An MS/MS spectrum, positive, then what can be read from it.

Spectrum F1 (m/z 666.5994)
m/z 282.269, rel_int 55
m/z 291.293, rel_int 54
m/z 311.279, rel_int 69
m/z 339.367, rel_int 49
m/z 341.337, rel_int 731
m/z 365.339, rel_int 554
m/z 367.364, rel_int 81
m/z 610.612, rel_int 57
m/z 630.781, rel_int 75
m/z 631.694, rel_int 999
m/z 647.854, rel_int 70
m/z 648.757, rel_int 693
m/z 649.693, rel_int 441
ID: Composition C41H80NO5+; not identified further. This scan alone may not settle the call. Much of the strong signal is not assigned to this ion. Retention 3868 s.

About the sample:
Organism: Homo sapiens
Mass spectrometer: LTQ Orbitrap Velos
Material: primary human airway epithelial cells
Time: 0 h
Treatment: mock infection
Method: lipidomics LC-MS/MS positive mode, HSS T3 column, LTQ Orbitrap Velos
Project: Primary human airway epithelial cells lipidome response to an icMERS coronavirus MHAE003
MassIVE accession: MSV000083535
